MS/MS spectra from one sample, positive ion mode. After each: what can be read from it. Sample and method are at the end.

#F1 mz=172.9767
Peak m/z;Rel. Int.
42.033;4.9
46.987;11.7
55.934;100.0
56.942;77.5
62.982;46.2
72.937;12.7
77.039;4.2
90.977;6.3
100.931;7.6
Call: Likely inorganic or metal-containing ion. It comes off at 12 s.

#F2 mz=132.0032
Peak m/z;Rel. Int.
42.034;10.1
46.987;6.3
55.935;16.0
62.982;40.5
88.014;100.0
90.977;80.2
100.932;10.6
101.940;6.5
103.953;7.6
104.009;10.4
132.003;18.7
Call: Likely inorganic or metal-containing ion. A better scan would help confirm this. It comes off at 12 s.

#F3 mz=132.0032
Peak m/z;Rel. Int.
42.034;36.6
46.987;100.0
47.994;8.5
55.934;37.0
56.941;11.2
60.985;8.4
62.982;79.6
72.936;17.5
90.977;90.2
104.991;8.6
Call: Likely inorganic or metal-containing ion. It comes off at 12 s.

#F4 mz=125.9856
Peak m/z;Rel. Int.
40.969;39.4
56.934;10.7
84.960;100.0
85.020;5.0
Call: Likely inorganic or metal-containing ion. It comes off at 13 s.

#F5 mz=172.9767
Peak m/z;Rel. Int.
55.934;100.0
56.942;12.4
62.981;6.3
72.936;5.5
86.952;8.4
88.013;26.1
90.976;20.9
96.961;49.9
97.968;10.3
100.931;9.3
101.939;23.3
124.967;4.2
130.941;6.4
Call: Likely inorganic or metal-containing ion. It comes off at 13 s.

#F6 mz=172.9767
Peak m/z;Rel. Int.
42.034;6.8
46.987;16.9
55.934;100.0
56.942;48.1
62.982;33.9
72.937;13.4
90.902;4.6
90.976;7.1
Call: Likely inorganic or metal-containing ion. It comes off at 13 s.

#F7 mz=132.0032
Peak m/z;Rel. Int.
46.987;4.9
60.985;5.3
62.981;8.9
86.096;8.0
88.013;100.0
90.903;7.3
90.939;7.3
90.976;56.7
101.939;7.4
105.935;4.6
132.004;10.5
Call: Likely inorganic or metal-containing ion. A better scan would help confirm this. It comes off at 13 s.

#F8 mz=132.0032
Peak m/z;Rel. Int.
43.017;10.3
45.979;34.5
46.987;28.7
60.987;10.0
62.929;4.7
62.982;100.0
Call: Likely inorganic or metal-containing ion. It comes off at 14 s.

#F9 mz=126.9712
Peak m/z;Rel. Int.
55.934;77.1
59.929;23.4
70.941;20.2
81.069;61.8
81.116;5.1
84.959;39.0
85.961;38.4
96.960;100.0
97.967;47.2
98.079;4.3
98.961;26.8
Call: Ion formula probably C3H5Cl2O+. A better scan would help confirm this. Much of the strong signal is not assigned to this ion. It comes off at 14 s.

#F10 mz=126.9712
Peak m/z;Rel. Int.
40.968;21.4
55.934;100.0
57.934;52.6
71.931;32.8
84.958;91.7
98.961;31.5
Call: Likely inorganic or metal-containing ion. It comes off at 14 s.

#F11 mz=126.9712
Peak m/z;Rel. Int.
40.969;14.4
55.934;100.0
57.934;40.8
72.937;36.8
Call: Likely inorganic or metal-containing ion. It comes off at 14 s.

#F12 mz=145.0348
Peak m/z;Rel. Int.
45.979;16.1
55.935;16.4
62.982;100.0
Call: Likely inorganic or metal-containing ion. It comes off at 14 s.

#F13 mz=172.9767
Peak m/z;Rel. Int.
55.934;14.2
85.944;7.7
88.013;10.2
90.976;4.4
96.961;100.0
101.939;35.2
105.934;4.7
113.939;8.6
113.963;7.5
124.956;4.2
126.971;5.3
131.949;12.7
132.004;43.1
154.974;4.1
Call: Likely inorganic or metal-containing ion. It comes off at 15 s.

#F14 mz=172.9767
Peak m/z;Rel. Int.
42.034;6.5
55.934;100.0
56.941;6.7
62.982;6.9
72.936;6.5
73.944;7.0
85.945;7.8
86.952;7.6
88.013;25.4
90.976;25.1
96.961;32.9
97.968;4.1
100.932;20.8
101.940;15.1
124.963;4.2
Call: Likely inorganic or metal-containing ion. It comes off at 15 s.

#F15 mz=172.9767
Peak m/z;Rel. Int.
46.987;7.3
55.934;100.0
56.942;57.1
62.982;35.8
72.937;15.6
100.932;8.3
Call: Likely inorganic or metal-containing ion. It comes off at 16 s.

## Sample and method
Species: Aspergillus section Flavi
Instrument: Agilent Quadrupole Time-of-Flight LC/MS
Sample: extract: isopropanol:ethyl acetate (1:3) with 1% formic acid; material: agar culture plugs; time: 7 days; medium: Czapek yeast agar (CYA)
Study: Chemodiversity in Aspergillus section Flavi
